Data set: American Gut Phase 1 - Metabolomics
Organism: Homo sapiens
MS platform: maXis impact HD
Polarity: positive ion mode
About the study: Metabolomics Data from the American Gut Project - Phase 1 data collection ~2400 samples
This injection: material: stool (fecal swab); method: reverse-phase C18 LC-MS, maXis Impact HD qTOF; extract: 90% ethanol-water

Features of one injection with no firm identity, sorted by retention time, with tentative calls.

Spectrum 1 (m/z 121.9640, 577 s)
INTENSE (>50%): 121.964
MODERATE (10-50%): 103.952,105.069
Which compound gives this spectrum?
Reads as inorganic or metal-containing ion. This scan alone may not settle the call. Confidence 0.77.

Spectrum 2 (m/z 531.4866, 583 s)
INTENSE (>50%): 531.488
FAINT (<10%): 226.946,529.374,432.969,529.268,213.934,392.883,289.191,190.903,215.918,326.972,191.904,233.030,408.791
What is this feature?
Tentative composition C32H64N2NaO2+. Another ion of the same compound would help confirm this.

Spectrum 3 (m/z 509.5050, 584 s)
INTENSE (>50%): 509.505 [precursor],254.247 [C16H32NO+],282.277 [C18H36NO+]
MODERATE (10-50%): 255.250,271.274 [C16H35N2O+],281.294 [C18H37N2+],283.287,253.264 [C16H33N2+],228.234,299.293 [C19H39O2+],341.124,395.238
FAINT (<10%): 270.326,507.309
Identity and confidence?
Tentative composition C32H65N2O2+. This scan alone may not settle the call. Confidence 0.77.
Candidates for C32H64N2O2 [M+H]+, with the chance of each: N-[2-(tetradecanoylamino)ethyl]hexadecanamide, CCCCCCCCCCCCCCCC(=O)NCCNC(=O)CCCCCCCCCCCCC: 11%; N-[4-(tetradecanoylamino)butyl]tetradecanamide, CCCCCCCCCCCCCC(=O)NCCCCNC(=O)CCCCCCCCCCCCC: 3%; other: 86%

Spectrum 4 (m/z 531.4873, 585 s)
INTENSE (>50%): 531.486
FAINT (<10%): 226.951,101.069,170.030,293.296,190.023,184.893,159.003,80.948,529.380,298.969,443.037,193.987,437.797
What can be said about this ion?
Composition C32H64N2NaO2+; not identified further. Another ion of the same compound would help confirm this.

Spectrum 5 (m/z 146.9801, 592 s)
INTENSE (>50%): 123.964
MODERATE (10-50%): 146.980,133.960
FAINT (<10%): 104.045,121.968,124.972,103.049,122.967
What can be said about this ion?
Reads as inorganic or metal-containing ion. Confidence 0.80.

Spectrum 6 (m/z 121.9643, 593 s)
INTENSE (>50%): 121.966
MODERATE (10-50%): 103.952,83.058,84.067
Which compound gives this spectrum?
Reads as inorganic or metal-containing ion. This scan alone may not settle the call. Confidence 0.78.

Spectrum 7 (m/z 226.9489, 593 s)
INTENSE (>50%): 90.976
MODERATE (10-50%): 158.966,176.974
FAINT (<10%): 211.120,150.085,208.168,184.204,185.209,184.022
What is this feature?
Reads as inorganic or metal-containing ion. This scan alone may not settle the call. Confidence 0.75.

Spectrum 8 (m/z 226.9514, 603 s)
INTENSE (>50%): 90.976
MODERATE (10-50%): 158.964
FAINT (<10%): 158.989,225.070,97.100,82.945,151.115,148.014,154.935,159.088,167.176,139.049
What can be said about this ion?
Probably not a sample metabolite as such: salt cluster ion, C3HO4F3Na3+. Confidence 0.97.

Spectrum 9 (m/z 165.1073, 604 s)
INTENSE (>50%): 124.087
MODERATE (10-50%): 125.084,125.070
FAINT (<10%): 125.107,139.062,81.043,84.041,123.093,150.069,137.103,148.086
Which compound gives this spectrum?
No annotation.

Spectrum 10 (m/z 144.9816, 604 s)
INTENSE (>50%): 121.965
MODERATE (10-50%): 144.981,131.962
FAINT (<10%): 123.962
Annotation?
Reads as inorganic or metal-containing ion. Confidence 0.80.

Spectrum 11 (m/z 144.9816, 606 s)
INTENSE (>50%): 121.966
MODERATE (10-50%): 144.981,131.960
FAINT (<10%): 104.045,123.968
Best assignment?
Reads as inorganic or metal-containing ion. Confidence 0.80.

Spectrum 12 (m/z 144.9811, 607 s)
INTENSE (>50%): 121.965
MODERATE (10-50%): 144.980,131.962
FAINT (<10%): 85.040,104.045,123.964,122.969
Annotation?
Reads as inorganic or metal-containing ion. Confidence 0.80.

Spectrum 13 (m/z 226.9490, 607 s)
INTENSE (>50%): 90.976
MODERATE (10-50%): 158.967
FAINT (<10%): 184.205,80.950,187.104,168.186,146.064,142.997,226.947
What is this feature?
Probably not a sample metabolite as such: salt cluster ion, C3H3O6Na4+. Confidence 0.97.

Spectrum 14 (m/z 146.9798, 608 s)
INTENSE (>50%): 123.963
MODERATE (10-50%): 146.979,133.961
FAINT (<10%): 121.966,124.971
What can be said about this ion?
Reads as inorganic or metal-containing ion. Confidence 0.80.

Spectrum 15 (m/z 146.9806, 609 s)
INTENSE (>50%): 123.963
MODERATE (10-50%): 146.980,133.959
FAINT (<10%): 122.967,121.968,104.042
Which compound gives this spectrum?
Reads as inorganic or metal-containing ion. Confidence 0.80.

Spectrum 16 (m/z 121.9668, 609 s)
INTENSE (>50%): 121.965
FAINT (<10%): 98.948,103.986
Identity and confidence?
Reads as inorganic or metal-containing ion. This scan alone may not settle the call. Confidence 0.69.

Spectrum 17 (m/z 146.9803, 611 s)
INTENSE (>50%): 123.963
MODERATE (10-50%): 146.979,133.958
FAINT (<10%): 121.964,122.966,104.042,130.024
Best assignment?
Reads as inorganic or metal-containing ion. Confidence 0.80.

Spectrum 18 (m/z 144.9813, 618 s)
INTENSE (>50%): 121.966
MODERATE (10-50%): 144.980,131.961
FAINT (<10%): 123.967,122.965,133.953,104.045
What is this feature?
Reads as inorganic or metal-containing ion. Confidence 0.80.

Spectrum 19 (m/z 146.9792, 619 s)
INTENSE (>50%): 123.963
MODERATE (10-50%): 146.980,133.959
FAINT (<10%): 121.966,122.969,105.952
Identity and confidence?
Reads as inorganic or metal-containing ion. Confidence 0.80.

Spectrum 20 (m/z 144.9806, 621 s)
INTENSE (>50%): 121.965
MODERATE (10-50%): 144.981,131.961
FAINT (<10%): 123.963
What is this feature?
Reads as inorganic or metal-containing ion. Confidence 0.80.

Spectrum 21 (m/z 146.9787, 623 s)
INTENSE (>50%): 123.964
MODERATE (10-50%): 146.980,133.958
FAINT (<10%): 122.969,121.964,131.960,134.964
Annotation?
Reads as inorganic or metal-containing ion. Confidence 0.80.

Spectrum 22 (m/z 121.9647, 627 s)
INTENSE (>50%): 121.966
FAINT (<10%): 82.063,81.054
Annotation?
Reads as inorganic or metal-containing ion. This scan alone may not settle the call. Confidence 0.64.

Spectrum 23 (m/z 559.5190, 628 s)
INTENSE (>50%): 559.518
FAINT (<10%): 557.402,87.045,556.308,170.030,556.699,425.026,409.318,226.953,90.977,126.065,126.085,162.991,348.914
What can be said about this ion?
Tentative composition C34H68N2NaO2+. Another ion of the same compound would help confirm this.

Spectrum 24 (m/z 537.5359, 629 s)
INTENSE (>50%): 282.279 [C18H36NO+]
MODERATE (10-50%): 537.538 [precursor],281.293 [C18H37N2+],283.284
FAINT (<10%): 299.308,284.287,310.308,300.314,479.319,250.169,299.271,147.020,504.343,190.018
Annotation?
Tentatively N-[2-(hexadecanoylamino)ethyl]hexadecanamide, CCCCCCCCCCCCCCCC(=O)NCCNC(=O)CCCCCCCCCCCCCCC or a related isomer (C34H68N2O2, [M+H]+). Likely class: Fatty Acyls. Confidence 0.69.
Candidates for C34H68N2O2 [M+H]+, with the chance of each: N-[2-(hexadecanoylamino)ethyl]hexadecanamide, CCCCCCCCCCCCCCCC(=O)NCCNC(=O)CCCCCCCCCCCCCCC: 69%; other: 31%
